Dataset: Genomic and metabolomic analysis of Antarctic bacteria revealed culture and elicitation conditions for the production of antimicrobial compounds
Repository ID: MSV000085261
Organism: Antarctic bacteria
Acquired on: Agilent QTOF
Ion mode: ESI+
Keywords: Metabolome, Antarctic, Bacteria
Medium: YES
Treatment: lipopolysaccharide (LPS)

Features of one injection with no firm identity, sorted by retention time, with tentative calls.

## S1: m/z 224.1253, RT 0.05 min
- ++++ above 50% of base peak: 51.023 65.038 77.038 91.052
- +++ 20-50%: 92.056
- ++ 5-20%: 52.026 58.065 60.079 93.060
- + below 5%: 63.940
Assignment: Ion formula probably C12H18NO3+. This scan alone may not settle the call.
Fragment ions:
  77.038 C6H5+ (C6H13NO3 lost)
  65.038 C5H5+ (C7H13NO3 lost)
  60.079 C3H10N+ (C9H8O3 lost)
  58.065 C3H8N+ (C9H10O3 lost)
  51.023 C4H3+ (C8H15NO3 lost)

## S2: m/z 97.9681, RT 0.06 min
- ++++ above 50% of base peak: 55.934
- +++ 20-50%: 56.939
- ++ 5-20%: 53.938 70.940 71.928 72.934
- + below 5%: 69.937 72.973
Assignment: Reads as inorganic or metal-containing ion.

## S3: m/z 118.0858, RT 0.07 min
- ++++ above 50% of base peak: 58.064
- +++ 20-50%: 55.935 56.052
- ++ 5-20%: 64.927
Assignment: The ion is C5H12NO2+. This scan alone may not settle the call.
Fragment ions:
  58.064 C3H8N+ (C2H4O2 lost)

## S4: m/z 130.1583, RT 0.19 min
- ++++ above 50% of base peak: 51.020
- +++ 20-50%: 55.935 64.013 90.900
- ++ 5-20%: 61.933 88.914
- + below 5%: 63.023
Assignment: Ion formula probably C8H20N+. This scan alone may not settle the call. Much of the strong signal is not assigned to this ion.

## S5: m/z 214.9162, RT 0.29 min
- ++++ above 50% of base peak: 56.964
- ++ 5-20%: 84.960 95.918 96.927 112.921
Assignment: Reads as inorganic or metal-containing ion.

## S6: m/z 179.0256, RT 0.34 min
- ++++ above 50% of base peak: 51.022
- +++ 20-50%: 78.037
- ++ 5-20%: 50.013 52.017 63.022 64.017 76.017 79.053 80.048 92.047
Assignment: Low-mass fragments fit 52.017 C3H2N+. Tentative formulas, best first: C8H7N2OS+, score 0.17.

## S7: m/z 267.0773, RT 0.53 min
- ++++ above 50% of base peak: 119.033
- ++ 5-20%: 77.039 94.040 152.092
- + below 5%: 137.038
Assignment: Ion formula probably C15H11N2O3+. This scan alone may not settle the call. Much of the strong signal is not assigned to this ion.

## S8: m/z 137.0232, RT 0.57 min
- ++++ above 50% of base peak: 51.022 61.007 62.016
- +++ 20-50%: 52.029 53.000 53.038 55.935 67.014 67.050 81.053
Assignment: Ion formula probably C7H5O3+.
Chance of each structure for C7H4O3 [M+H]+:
  2,5-dihydroxybicyclo[4.1.0]hepta-1,3,5-trien-7-one, O=c1c2c(O)ccc(O)c12 (0.08)
  2,3-dihydroxybicyclo[4.1.0]hepta-1(6),2,4-trien-7-one, O=c1c2ccc(O)c(O)c12 (0.08)
  O=Cc1ccc(O)c2c1O2 (0.03)
  none of these (0.81)
Fragment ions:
  53.038 C4H5+ (C3O3 lost)
  53.000 C3HO+ (C4H4O2 lost)
  51.022 C4H3+ (C3H2O3 lost)

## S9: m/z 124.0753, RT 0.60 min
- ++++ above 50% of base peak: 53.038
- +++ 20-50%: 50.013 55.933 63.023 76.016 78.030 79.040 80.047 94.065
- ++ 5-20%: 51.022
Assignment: Likely formula C7H9NO ([M+H]+, ion C7H10NO+). This scan alone may not settle the call.
Fragment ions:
  94.065 C6H8N+ (CH2O lost)
  63.023 C5H3+ (C2H7NO lost)
  53.038 C4H5+ (C3H5NO lost)
  51.022 C4H3+ (C3H7NO lost)

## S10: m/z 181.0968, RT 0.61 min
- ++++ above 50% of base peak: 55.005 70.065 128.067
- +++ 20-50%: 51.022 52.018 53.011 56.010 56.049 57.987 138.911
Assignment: The ion is C9H13N2O2+. This scan alone may not settle the call.
Fragment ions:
  70.065 C4H8N+ (C5H5NO2 lost)
  56.049 C3H6N+ (C6H7NO2 lost)
  52.018 C3H2N+ (C6H11NO2 lost)
  51.022 C4H3+ (C5H10N2O2 lost)

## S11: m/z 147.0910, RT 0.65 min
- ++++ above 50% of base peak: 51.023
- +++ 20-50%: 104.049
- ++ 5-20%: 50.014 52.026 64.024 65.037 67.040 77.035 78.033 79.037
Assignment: Tentatively Dimethylbenzimidazole, Cc1cc2nc[nH]c2cc1C (C9H10N2, [M+H]+).
Chance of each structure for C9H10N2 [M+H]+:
  Dimethylbenzimidazole, Cc1cc2nc[nH]c2cc1C (0.51)
  1,3-Dimethylpyrrolo[1,2-a]pyrazine, Cc1cn2cccc2c(C)n1 (0.06)
  3,4-Dimethylpyrrolo[1,2-a]pyrazine, Cc1ncc2cccn2c1C (0.05)
  none of these (0.38)
Fragment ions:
  104.049 C7H6N+ (C2H5N lost)
  78.033 C5H4N+ (C4H7N lost)
  65.037 C5H5+ (C4H6N2 lost)
  51.023 C4H3+ (C5H8N2 lost)

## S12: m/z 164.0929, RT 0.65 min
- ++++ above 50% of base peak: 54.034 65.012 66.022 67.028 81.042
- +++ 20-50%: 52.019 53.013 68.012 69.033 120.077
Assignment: Likely formula C7H9N5 ([M+H]+, ion C7H10N5+).
Chance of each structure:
  6-dimethylaminopurine, CN(C)c1ncnc2nc[nH]c12 as [M+H]+ (0.32)
  3,9-dimethyladenine, Cn1cnc2c(N)nc[n+](C)c21 as [M]+ (0.07)
  5-(1H-imidazol-5-ylmethyl)-1H-imidazol-2-amine, Nc1ncc(Cc2cnc[nH]2)[nH]1 as [M+H]+ (0.05)
  none of these (0.56)
Fragment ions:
  67.028 C3H3N2+ (C4H7N3 lost)
  65.012 C3HN2+ (C4H9N3 lost)
  54.034 C3H4N+ (C4H6N4 lost)
  53.013 C2HN2+ (C5H9N3 lost)
  52.019 C3H2N+ (C4H8N4 lost)

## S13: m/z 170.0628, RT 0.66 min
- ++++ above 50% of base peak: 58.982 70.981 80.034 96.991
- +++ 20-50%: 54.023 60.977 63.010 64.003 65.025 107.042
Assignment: Ion formula probably C8H12NOS+. This scan alone may not settle the call. Much of the strong signal is not assigned to this ion.

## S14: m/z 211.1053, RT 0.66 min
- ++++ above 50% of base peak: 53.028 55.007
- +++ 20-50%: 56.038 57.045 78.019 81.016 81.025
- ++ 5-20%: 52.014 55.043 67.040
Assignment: Ion formula probably C10H15N2O3+. This scan alone may not settle the call.

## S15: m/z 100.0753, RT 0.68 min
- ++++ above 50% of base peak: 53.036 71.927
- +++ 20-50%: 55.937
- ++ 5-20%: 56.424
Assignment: Ion formula probably C5H10NO+. Much of the strong signal is not assigned to this ion.

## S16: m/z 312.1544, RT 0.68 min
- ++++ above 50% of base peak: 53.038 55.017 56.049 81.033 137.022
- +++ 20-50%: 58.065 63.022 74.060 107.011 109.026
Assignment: Low-mass fragments fit 74.060 C3H8NO+, 58.065 C3H8N+, 56.049 C3H6N+, 55.017 C3H3O+. Tentative formulas, best first: C14H22N3O5+, score 0.30.

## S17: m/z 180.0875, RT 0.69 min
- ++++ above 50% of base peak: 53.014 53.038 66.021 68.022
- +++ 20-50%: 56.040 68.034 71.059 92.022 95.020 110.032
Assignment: The ion is C7H10N5O+. This scan alone may not settle the call. Much of the strong signal is not assigned to this ion.

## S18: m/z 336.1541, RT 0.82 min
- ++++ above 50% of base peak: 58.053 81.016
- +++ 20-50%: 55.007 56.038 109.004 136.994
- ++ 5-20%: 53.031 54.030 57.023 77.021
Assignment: No annotation.

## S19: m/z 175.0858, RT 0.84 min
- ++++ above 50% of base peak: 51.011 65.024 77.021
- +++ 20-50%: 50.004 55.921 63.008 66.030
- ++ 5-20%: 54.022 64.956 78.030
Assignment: The ion is C10H11N2O+. This scan alone may not settle the call. Much of the strong signal is not assigned to this ion.

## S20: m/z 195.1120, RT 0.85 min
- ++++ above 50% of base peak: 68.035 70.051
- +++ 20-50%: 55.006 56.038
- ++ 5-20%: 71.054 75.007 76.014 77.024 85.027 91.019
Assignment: Likely formula C10H14N2O2 ([M+H]+, ion C10H15N2O2+). This scan alone may not settle the call.
Fragment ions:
  85.027 C4H5O2+ (C6H10N2 lost)

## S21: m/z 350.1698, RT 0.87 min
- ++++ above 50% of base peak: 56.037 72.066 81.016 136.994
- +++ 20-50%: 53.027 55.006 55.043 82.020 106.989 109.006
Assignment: Ion formula probably C17H24N3O5+. Another ion of the same compound would help confirm this. Much of the strong signal is not assigned to this ion.

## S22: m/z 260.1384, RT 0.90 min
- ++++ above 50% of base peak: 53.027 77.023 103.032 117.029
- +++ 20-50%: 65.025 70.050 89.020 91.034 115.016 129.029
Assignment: Unknown.

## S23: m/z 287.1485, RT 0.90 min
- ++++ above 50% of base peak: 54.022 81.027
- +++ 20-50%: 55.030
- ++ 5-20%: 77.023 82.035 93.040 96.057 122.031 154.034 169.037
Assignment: Low-mass fragments fit 77.023 C2H5O3+, 55.030 C2H3N2+.

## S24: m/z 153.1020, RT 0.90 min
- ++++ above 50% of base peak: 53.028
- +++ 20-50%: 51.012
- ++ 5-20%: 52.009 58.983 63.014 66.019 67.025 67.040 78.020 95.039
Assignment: Ion formula probably C8H13N2O+. This scan alone may not settle the call. Much of the strong signal is not assigned to this ion.

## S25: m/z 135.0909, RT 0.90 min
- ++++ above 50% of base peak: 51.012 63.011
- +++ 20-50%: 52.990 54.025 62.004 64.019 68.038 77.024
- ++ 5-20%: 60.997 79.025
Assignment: Ion formula probably C8H11N2+. Much of the strong signal is not assigned to this ion.

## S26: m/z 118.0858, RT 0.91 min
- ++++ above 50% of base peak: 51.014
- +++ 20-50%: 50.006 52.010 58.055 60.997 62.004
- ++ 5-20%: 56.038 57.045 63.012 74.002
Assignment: The ion is C5H12NO2+. This scan alone may not settle the call. Much of the strong signal is not assigned to this ion.

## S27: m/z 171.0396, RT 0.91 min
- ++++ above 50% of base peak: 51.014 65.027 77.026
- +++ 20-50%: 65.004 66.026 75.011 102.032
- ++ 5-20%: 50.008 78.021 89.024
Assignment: Ion formula probably C9H8NaO2+. Another ion of the same compound would help confirm this. Much of the strong signal is not assigned to this ion.

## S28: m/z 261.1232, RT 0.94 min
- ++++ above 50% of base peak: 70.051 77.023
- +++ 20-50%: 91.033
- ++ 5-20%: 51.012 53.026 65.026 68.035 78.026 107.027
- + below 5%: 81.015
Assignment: Likely cyclo(tyrosyl-prolyl), O=C1NC(Cc2ccc(O)cc2)C(=O)N2CCCC12 or a close isomer (C14H16N2O3, [M+H]+). Class: Carboxylic acids and derivatives. This scan alone may not settle the call.
Chance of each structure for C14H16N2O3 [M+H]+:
  cyclo(tyrosyl-prolyl), O=C1NC(Cc2ccc(O)cc2)C(=O)N2CCCC12 (0.86)
  none of these (0.14)
Fragment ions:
  77.023 C2H5O3+ (C12H12N2 lost)

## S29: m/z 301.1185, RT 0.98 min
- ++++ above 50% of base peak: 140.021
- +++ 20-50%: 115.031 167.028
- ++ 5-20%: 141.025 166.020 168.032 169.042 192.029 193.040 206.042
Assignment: Likely formula C16H16N2O4 ([M+H]+, ion C16H17N2O4+). Class: Harmala alkaloids. This scan alone may not settle the call.
Chance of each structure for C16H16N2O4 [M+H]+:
  3,4,5-trihydroxy-1-(9H-pyrido[3,4-b]indol-1-yl)pentan-1-one, O=C(CC(O)C(O)CO)c1nccc2c1[nH]c1ccccc12 (0.42)
  none of these (0.58)
Fragment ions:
  206.042 C10H8NO4+ (C6H9N lost)
  192.029 C9H6NO4+ (C7H11N lost)

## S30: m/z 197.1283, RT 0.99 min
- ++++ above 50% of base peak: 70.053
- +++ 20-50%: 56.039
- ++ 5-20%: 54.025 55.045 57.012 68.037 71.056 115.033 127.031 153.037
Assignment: Ion formula probably C10H17N2O2+. Class: Carboxylic acids and derivatives. This scan alone may not settle the call.
Chance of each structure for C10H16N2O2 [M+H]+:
  2-(pyrrolidine-1-carbonyl)pyrrolidine-1-carbaldehyde, O=CN1CCCC1C(=O)N1CCCC1 (0.13)
  none of these (0.87)

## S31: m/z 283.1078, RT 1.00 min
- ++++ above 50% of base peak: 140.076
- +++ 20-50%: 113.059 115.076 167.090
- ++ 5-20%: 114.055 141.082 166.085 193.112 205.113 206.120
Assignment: The ion is C16H15N2O3+. This scan alone may not settle the call. Much of the strong signal is not assigned to this ion.

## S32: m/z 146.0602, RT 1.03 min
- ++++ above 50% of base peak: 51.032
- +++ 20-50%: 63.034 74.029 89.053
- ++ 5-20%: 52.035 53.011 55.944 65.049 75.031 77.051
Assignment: The ion is C9H8NO+. This scan alone may not settle the call. Much of the strong signal is not assigned to this ion.

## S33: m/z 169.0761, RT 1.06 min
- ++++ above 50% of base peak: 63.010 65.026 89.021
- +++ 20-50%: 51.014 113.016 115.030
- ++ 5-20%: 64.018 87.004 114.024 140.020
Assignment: The ion is C11H9N2+. This scan alone may not settle the call. Much of the strong signal is not assigned to this ion.

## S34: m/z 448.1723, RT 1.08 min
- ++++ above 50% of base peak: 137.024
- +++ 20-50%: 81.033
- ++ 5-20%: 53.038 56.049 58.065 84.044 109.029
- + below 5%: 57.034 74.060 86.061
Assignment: Low-mass fragments fit 58.065 C3H8N+, 56.049 C3H6N+.
